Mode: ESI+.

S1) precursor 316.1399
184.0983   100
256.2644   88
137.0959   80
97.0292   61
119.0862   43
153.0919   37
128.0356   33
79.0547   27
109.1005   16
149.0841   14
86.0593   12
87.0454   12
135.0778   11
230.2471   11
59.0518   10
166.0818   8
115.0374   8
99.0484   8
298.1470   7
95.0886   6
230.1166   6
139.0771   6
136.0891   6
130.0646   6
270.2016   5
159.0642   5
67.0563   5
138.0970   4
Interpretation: Neutral losses: C5H8O4 to 184.0983. C14H22NO7+; most likely C14H21NO7 as [M+H]+. No structure assigned. This ion alone may not settle the call. Observed at 18.0 min.

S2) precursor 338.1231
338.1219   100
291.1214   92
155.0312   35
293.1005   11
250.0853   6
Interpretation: Neutral losses: CH3NO to 293.1005. C14H21NNaO7+; most likely C14H21NO7 as [M+Na]+. No structure assigned. Observed at 18.0 min.

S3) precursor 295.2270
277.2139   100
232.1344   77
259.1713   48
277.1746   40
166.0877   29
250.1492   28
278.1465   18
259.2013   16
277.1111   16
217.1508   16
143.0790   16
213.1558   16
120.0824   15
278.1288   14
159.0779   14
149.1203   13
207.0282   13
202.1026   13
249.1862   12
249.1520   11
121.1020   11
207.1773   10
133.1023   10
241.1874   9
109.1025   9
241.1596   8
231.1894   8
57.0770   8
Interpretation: Neutral losses: C2H6O to 249.1862. Low-mass fragments fit 133.1023 C10H13+, 121.1020 C9H13+, 109.1025 C8H13+. Observed at 18.1 min.

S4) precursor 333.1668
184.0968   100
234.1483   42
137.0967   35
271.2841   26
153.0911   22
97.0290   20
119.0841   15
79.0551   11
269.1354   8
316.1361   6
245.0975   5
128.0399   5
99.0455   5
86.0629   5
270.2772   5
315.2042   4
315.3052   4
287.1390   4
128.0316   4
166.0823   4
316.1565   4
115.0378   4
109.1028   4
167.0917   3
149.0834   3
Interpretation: C14H25N2O7+; most likely C14H21NO7 as [M+NH4]+. No structure assigned. This ion alone may not settle the call. Observed at 18.0 min.

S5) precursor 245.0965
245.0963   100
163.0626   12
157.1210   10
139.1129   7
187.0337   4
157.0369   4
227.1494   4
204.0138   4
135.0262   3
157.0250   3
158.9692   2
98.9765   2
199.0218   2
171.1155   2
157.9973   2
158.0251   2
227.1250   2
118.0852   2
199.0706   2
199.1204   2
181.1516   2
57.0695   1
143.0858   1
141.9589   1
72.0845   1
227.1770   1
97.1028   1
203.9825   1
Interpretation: Low-mass fragments fit 139.1129 C9H15O+, 57.0695 C4H9+. Observed at 18.0 min.

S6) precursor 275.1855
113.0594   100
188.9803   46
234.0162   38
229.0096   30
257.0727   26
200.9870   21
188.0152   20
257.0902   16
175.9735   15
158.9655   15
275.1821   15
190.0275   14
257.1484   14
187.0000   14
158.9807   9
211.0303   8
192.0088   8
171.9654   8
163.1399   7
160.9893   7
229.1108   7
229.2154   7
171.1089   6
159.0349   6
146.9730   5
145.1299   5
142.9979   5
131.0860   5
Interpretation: Main product ions: 131.0860 C10H11+, 113.0594 C6H9O2+. Ion formula probably C14H27O5+. Observed at 18.0 min.

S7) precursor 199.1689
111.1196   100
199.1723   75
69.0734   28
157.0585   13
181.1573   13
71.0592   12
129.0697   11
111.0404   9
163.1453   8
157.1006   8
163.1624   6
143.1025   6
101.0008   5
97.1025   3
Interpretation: Not annotated. Observed at 18.0 min.

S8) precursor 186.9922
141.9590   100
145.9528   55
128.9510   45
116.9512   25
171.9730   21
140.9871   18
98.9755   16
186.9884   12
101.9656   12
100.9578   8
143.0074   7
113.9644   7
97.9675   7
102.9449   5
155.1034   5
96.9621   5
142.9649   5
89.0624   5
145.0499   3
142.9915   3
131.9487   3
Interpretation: Reads as inorganic or metal-containing ion. Observed at 18.1 min.

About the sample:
Species: Aspergillus sydowii
Mass spectrometer: TripleTOF 5600
Preparation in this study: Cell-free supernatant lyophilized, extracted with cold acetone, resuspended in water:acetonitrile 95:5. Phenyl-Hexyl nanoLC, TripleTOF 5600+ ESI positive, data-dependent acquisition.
Study design: Aspergillus sydowii was grown at optimal (1 M) and saturated (5.13 M) NaCl to study the metabolome under hypersaline stress. Culture supernatants were compared with their matching salt media controls without the fungus.
Treatment: 1 M NaCl (optimal)
Method: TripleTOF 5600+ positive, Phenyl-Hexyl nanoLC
Strain: EXF-12860
Time: 4 days
Material: culture supernatant
Data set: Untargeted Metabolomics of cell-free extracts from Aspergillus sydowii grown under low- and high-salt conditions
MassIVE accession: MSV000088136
